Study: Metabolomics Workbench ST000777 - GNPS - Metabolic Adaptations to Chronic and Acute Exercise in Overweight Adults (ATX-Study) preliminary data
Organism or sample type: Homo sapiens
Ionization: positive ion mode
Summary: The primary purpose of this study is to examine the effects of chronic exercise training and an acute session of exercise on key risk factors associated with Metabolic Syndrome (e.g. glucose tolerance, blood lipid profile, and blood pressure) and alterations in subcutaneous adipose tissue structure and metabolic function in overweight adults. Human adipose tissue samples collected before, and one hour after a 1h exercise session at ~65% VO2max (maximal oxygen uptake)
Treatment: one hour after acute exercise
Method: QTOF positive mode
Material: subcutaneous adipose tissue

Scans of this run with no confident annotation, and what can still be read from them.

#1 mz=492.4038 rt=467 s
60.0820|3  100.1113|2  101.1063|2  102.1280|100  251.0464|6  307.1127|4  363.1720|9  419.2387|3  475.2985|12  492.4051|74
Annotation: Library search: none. Tentative formulas, best first: C30H54NO4+ (score 0.49, explains 41%). Small ions: 102.1280 C6H16N+.

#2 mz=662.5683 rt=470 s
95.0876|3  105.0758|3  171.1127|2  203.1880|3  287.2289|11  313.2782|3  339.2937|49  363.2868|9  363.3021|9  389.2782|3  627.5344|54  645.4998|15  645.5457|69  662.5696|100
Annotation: The ion is C41H76NO5+. Class: Glycerolipids. A better scan would help confirm this.
Peak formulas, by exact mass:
- 662.5696 C41H76NO5+ (precursor)
- 645.5457 C41H73O5+ (loss of NH3)
- 627.5344 C41H71O4+ (loss of H2O + NH3)
- 339.2937 C24H37N+•

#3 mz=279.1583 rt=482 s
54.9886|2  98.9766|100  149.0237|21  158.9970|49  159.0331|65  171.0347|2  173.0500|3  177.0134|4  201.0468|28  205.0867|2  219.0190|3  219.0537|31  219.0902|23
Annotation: Probably not a sample metabolite as such: calcium adduct ion, CaC10H27N2O4+.

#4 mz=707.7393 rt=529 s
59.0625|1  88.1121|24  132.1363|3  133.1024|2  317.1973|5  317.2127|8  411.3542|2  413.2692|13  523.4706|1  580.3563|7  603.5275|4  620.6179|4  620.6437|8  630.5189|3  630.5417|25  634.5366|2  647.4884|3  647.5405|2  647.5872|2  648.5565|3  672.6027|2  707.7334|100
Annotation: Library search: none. No formula scored well. Small ions: 133.1024 C10H13+, 88.1121 C5H14N+.

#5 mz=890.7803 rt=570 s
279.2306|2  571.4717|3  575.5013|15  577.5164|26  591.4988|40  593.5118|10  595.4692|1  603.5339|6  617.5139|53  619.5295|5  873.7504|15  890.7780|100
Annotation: Best ion formula, uncertain: C55H104NO7+.
Peak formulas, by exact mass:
- 890.7780 C55H104NO7+ (precursor)
- 873.7504 C55H101O7+ (loss of NH3)
- 619.5295 C39H71O5+
- 617.5139 C39H69O5+
- 603.5339 C39H71O4+
- 593.5118 C37H69O5+
- 591.4988 C37H67O5+
- 577.5164 C37H69O4+
- 575.5013 C37H67O4+

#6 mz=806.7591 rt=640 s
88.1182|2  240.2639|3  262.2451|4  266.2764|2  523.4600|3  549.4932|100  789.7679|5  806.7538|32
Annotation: The ion is C51H100NO5+. A better scan would help confirm this.

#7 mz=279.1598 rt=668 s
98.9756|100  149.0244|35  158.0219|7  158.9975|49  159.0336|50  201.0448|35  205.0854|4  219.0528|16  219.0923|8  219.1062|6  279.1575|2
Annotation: Probably not a sample metabolite as such: calcium adduct ion, CaC10H27N2O4+.

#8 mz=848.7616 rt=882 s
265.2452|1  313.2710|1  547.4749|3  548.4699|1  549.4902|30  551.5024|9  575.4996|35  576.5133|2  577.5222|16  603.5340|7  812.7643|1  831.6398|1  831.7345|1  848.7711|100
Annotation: The ion is C53H102NO6+. Class: Glycerolipids.
Peak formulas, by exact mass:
- 848.7711 C53H102NO6+ (precursor)
- 603.5340 C39H71O4+
- 577.5222 C37H69O4+
- 551.5024 C35H67O4+
- 549.4902 C35H65O4+
- 547.4749 C35H63O4+

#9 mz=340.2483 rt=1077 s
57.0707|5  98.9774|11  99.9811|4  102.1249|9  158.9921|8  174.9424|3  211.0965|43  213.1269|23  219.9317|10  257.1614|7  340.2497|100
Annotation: Best ion formula, uncertain: C19H34NO4+.

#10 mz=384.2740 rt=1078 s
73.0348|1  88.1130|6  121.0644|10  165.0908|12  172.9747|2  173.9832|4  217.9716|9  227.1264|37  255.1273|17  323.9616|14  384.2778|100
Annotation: Best ion formula, uncertain: C21H38NO5+.

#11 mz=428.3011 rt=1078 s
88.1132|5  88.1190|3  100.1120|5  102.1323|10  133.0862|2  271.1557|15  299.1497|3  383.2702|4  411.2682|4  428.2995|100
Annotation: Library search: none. No formula scored well. Small ions: 100.1120 C6H14N+, 88.1132 C5H14N+.

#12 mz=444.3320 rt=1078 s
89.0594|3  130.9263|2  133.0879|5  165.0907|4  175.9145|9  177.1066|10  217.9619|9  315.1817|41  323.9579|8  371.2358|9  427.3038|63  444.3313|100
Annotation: [M+NH4]+ of C24H42O6; a weak lead is CC(C)(C)CC(C)(C)c1ccc(OCCOCCOCCOCCOCCO)cc1 or something close to it. Class: Benzene and substituted derivatives.
Possible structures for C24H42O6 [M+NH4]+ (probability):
- CC(C)(C)CC(C)(C)c1ccc(OCCOCCOCCOCCOCCO)cc1 (43%)
- not listed (57%)
Peak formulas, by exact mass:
- 444.3313 C24H46NO6+ (precursor)
- 427.3038 C24H43O6+ (loss of NH3)
- 315.1817 C16H27O6+ (loss of C8H19N)
- 165.0907 C10H13O2+

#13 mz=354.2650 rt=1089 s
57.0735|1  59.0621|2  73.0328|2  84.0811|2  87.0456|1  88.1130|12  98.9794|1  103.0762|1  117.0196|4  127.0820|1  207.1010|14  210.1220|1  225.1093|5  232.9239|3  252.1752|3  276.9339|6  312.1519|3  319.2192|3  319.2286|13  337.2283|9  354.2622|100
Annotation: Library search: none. Tentative formulas, best first: C20H36NO4+ (score 0.14, explains 29%). Mass differences fit H2O + NH3 to 319.2286. Small ions: 88.1130 C5H14N+, 84.0811 C5H10N+.

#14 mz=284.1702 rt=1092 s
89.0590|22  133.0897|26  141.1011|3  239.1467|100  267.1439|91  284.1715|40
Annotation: The ion is C11H26NO7+.
Peak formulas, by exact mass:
- 284.1715 C11H26NO7+ (precursor)
- 267.1439 C11H23O7+ (loss of NH3)
- 89.0590 C4H9O2+ (loss of C7H17NO5)
